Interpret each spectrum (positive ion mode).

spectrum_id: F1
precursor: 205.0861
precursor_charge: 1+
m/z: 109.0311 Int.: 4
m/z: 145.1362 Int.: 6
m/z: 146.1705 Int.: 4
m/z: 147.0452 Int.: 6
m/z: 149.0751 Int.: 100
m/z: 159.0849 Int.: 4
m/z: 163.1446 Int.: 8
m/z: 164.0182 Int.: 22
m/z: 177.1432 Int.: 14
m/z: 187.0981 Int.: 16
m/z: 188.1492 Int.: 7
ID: Ion formula probably C12H13O3+. This scan alone may not settle the call. Some main peaks are unassigned, so the spectrum may be mixed. Retention 29.2 min.

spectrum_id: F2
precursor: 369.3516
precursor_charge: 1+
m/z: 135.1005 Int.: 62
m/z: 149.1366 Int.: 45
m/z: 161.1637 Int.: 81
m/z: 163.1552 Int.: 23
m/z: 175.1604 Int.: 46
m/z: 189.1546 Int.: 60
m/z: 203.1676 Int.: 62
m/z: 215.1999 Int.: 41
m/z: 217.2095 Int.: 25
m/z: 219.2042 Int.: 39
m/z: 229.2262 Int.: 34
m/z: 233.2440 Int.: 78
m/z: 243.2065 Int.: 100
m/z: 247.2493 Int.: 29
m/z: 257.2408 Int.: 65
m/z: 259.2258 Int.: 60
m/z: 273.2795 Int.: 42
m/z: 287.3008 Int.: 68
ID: Ion formula probably C27H45+. This scan alone may not settle the call. Some main peaks are unassigned, so the spectrum may be mixed. Retention 29.1 min.

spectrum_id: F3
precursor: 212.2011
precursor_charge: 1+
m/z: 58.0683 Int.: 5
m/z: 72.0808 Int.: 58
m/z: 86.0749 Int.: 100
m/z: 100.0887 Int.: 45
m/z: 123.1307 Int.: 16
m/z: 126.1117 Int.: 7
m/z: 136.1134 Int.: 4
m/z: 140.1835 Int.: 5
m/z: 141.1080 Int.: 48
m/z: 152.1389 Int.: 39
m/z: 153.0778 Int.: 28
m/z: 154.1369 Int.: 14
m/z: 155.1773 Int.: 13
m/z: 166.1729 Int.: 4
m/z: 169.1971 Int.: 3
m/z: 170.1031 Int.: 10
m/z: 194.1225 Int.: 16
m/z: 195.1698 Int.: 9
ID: Ion formula probably C13H26NO+. Retention 29.3 min.

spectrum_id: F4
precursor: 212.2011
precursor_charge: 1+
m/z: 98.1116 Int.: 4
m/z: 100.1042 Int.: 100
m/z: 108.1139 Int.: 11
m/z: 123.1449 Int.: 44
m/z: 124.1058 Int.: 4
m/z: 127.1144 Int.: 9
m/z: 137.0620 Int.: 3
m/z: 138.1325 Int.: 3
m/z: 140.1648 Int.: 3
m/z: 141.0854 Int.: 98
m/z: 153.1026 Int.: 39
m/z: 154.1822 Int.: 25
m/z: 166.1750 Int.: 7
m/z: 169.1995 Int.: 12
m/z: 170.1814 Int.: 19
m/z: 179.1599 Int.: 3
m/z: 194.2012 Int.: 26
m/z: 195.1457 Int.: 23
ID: Ion formula probably C13H26NO+. Retention 28.8 min.

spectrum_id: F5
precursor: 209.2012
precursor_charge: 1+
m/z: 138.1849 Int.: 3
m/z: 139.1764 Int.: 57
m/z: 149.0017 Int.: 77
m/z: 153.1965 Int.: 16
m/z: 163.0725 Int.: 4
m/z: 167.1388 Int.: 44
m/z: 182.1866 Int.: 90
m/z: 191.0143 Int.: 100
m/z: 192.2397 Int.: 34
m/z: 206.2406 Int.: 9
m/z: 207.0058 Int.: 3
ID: The ion is C13H25N2+. This scan alone may not settle the call. Retention 29.1 min.

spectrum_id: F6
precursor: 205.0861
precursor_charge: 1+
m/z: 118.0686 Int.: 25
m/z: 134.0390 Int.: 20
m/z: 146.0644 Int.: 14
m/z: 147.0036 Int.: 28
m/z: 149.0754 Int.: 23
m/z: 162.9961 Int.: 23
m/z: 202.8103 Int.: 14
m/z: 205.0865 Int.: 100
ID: Ion formula probably C12H13O3+. This scan alone may not settle the call. Retention 29.2 min.

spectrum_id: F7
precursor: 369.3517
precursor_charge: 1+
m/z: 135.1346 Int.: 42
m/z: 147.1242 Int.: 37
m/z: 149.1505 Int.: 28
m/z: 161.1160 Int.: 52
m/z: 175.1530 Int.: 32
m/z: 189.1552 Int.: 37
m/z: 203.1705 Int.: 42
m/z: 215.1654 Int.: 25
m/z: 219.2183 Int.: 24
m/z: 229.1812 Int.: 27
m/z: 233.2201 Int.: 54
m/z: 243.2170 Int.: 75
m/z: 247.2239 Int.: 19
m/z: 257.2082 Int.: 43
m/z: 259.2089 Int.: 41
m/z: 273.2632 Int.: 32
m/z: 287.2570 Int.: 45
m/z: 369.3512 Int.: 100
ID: The ion is C27H45+. This scan alone may not settle the call. Some main peaks are unassigned, so the spectrum may be mixed. Retention 28.9 min.

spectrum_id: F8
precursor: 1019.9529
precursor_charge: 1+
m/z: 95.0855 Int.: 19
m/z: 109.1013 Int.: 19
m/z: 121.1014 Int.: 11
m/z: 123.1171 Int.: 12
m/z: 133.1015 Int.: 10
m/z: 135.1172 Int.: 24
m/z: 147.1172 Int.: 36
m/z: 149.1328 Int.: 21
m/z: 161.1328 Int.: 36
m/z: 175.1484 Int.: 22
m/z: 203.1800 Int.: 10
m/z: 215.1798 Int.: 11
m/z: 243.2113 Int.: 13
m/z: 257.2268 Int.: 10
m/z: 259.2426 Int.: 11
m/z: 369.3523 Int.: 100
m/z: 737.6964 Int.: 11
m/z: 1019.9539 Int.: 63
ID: By mass alone: 161.1328 C12H17+, 149.1328 C11H17+, 147.1172 C11H15+, 135.1172 C10H15+, 133.1015 C10H13+, 123.1171 C9H15+, 121.1014 C9H13+, 109.1013 C8H13+, 95.0855 C7H11+. Retention 29.0 min.

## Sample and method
Source: Homo sapiens
Acquired on: LTQ Velos ETD
This injection: material: cerebrospinal fluid; method: lipidomics LC-MS/MS positive mode; clinical group: reference population (no known metabolic disease)
Study: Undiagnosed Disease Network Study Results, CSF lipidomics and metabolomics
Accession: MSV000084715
